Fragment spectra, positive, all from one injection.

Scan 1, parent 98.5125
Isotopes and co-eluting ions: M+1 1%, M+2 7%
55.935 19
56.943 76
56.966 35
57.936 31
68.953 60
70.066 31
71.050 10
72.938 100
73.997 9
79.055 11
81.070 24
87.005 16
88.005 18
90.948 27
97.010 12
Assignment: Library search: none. No formula scored well. Retention time: 0.8 min. Collision energy 55.

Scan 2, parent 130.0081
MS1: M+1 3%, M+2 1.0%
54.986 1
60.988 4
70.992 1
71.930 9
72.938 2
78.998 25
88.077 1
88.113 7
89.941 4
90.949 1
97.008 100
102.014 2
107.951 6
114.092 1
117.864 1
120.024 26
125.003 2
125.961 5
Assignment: Reads as aluminium adduct ion (AlC3H5NO3+). Confidence 0.52. Retention time: 0.8 min. Collision energy 55.

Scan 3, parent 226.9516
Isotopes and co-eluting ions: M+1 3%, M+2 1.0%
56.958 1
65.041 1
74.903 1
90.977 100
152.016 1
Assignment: Likely inorganic or metal-containing ion. Confidence 0.65. Retention time: 0.8 min. Collision energy 55.

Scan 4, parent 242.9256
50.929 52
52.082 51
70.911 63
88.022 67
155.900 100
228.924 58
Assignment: Likely inorganic or metal-containing ion. Confidence 0.65. Retention time: 0.8 min. Collision energy 55.

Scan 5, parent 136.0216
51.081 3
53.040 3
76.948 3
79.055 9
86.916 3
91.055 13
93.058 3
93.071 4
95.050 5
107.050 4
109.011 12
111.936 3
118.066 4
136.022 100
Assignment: Tentative composition C7H6NS+. The spectrum may be mixed. Retention time: 0.8 min. Collision energy 55.

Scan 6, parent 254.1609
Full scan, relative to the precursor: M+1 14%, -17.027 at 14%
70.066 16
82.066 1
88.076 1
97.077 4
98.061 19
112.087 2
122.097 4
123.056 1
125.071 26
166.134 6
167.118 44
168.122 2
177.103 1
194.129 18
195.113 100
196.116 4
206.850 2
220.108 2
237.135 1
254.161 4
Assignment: Tentatively Verpacamide A, NC(N)=NCCCC1NC(=O)C2CCCN2C1=O or a related isomer (C11H19N5O2, [M+H]+). Class: Carboxylic acids and derivatives. Confidence 0.67. Retention time: 0.9 min. Collision energy 55.
Chance of each structure for C11H19N5O2 [M+H]+: 0.67 Verpacamide A, NC(N)=NCCCC1NC(=O)C2CCCN2C1=O; 0.33 something else
Annotated peaks: 70.066: C4H8N+; 98.061: C5H8NO+; 125.071: C6H9N2O+; 166.134: C9H16N3+; 167.118: C9H15N2O+; 194.129: C10H16N3O+; 195.113: C10H15N2O2+; 254.161: C11H20N5O2+ (precursor)

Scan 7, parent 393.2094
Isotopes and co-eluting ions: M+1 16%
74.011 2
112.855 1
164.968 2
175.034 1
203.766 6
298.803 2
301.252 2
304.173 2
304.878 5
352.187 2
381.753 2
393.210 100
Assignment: Tentative composition C16H34NaO9+. Another ion of the same compound would help confirm this. Retention time: 0.9 min. Collision energy 55.

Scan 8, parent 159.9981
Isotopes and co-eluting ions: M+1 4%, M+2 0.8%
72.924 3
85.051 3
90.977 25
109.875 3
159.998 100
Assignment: Likely inorganic or metal-containing ion. Confidence 0.65. Retention time: 1.0 min. Collision energy 55.

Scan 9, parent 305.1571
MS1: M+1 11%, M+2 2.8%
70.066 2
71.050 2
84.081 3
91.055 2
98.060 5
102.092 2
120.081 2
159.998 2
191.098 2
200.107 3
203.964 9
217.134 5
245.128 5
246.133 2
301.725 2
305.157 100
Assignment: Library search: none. No formula scored well. By mass alone: 120.081 C8H10N+, 102.092 C5H12NO+, 98.060 C5H8NO+, 91.055 C7H7+, 84.081 C5H10N+, 70.066 C4H8N+. Often a marker: 120.081 (phenylalanine immonium), 91.055 (benzyl or tropylium), 84.081 (lysine or pipecolate immonium); isomers are possible. Retention time: 1.0 min. Collision energy 55.

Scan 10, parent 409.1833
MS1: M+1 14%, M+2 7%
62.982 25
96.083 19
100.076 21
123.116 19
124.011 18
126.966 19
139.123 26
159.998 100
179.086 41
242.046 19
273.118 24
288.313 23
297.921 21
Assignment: Tentative composition C16H34KO9+. Another ion of the same compound would help confirm this. Much of the strong signal is not assigned to this ion. Retention time: 1.0 min. Collision energy 55.

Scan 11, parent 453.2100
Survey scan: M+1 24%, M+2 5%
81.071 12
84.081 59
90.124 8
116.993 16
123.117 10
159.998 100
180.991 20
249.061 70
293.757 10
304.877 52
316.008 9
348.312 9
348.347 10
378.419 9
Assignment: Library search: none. No formula scored well. By mass alone: 123.117 C9H15+, 84.081 C5H10N+, 81.071 C6H9+. Often a marker: 84.081 (lysine or pipecolate immonium); isomers are possible. Retention time: 1.0 min. Collision energy 55.

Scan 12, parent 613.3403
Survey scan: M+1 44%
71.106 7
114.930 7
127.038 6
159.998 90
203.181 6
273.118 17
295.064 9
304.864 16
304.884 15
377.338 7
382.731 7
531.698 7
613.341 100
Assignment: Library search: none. Tentative formulas, best first: C32H53O9S+ (score 0.10, explains 45%). Retention time: 1.0 min. Collision energy 55.

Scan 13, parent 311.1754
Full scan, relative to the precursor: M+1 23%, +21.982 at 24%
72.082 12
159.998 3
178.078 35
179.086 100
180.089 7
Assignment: Tentatively NCCCCNC(=O)OCC1c2ccccc2-c2ccccc21 or a related isomer (C19H22N2O2, [M+H]+). Confidence 0.52. Retention time: 1.0 min. Collision energy 55.
Chance of each structure for C19H22N2O2 [M+H]+: 0.46 NCCCCNC(=O)OCC1c2ccccc2-c2ccccc21; 0.54 something else
Annotated peaks: 72.082: C4H10N+; 178.078: C14H10+•; 179.086: C14H11+

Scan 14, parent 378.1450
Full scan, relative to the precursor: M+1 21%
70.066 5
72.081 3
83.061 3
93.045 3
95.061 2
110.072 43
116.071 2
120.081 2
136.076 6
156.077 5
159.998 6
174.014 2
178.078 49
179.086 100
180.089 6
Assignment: Tentatively O=C(NC(Cc1cnc[nH]1)C(=O)O)OCC1c2ccccc2-c2ccccc21 or a related isomer (C21H19N3O4, [M+H]+). Confidence 0.52. Retention time: 1.0 min. Collision energy 55.
Chance of each structure for C21H19N3O4 [M+H]+: 0.35 O=C(NC(Cc1cnc[nH]1)C(=O)O)OCC1c2ccccc2-c2ccccc21; 0.04 NC(Cc1cnc[nH]1)(C(=O)O)C(=O)OCC1c2ccccc2-c2ccccc21; 0.04 O=C(NC(Cc1ccn[nH]1)C(=O)O)OCC1c2ccccc2-c2ccccc21; 0.03 O=C(NC(Cn1cccn1)C(=O)O)OCC1c2ccccc2-c2ccccc21; 0.54 something else
Annotated peaks: 70.066: C4H8N+; 110.072: C5H8N3+; 136.076: C8H10NO+; 156.077: C6H10N3O2+; 178.078: C14H10+•; 179.086: C14H11+

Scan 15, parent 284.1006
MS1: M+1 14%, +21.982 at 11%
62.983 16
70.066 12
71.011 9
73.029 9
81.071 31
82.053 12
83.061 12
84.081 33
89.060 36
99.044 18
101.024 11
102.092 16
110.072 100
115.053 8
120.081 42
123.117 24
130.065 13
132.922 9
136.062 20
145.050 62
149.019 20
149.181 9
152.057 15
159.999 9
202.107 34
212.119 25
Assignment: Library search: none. No formula scored well. By mass alone: 136.062 C5H6N5+, 130.065 C9H8N+, 120.081 C8H10N+, 110.072 C5H8N3+, 102.092 C5H12NO+, 101.024 C4H5O3+, 99.044 C5H7O2+, 89.060 C4H9O2+, 84.081 C5H10N+, 83.061 C4H7N2+, 81.071 C6H9+, 73.029 C3H5O2+. Often a marker: 136.062 (protonated adenine), 120.081 (phenylalanine immonium), 110.072 (histidine immonium); isomers are possible. Retention time: 1.0 min. Collision energy 55.

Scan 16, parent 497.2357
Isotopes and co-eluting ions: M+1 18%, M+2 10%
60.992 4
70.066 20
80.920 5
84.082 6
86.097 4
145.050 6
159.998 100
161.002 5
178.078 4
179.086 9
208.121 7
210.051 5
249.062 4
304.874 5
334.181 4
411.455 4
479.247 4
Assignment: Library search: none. Tentative formulas, best first: C23H38N4O4PS+ (score 0.21, explains 77%). By mass alone: 145.050 C6H9O4+, 70.066 C4H8N+. Often a marker: 70.066 (proline immonium); isomers are possible. Retention time: 1.0 min. Collision energy 55.

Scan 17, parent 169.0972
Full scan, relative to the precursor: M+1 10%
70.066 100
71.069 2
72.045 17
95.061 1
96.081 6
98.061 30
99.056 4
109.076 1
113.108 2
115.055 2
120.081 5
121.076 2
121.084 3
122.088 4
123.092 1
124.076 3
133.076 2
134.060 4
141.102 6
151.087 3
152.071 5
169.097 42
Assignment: [M+H]+ of C8H12N2O2, probably Cyclo(-Ala-Pro), CC1N=C(O)C2CCCN2C1=O. Confidence 0.70. Retention time: 1.0 min. Collision energy 55.
Chance of each structure for C8H12N2O2 [M+H]+: 0.70 Cyclo(-Ala-Pro), CC1N=C(O)C2CCCN2C1=O; 0.30 something else
Annotated peaks: 70.066: C4H8N+ pyrrolinium (proline/pyrrolidine immonium); 72.045: C3H6NO+; 96.081: C6H10N+; 98.061: C5H8NO+; 141.102: C7H13N2O+; 152.071: C8H10NO2+; 169.097: C8H13N2O2+ (precursor)

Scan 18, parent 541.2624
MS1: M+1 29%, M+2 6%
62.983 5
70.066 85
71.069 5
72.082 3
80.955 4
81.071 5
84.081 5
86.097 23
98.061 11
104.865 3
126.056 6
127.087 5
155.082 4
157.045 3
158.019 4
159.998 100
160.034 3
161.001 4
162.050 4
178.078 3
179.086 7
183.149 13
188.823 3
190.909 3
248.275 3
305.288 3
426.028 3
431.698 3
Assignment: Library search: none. No formula scored well. By mass alone: 126.056 C6H8NO2+, 98.061 C5H8NO+, 86.097 C5H12N+, 84.081 C5H10N+, 81.071 C6H9+, 70.066 C4H8N+. Often a marker: 86.097 (leucine or isoleucine immonium), 70.066 (proline immonium); isomers are possible. Retention time: 1.0 min. Collision energy 55.

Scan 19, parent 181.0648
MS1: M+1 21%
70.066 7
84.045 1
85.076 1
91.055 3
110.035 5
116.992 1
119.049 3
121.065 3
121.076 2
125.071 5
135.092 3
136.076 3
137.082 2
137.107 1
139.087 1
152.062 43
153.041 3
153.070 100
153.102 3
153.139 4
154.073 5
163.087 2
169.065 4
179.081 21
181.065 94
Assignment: Tentative composition C13H9O+. The call may need more than this one scan. Confidence 0.84. Retention time: 1.1 min. Collision energy 55.
Chance of each structure for C13H8O [M+H]+: 0.35 Fluorenone, O=C1c2ccccc2-c2ccccc21; 0.06 Phenalen-1-one, O=C1C=Cc2cccc3cccc1c23; 0.59 something else
Annotated peaks: 152.062: C12H8+•; 153.070: C12H9+; 181.065: C13H9O+ (precursor)

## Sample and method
Source: Bacteroides thetaiotaomicron
Mass spectrometer: Thermo Q-Exactive HF
Sample metadata: method: Fmoc-derivatization-LC-HRMS; treatment: 13C-labelled inulin tracer; strain: ATCC 29148; time: 24 h; material: microbial cells
Title: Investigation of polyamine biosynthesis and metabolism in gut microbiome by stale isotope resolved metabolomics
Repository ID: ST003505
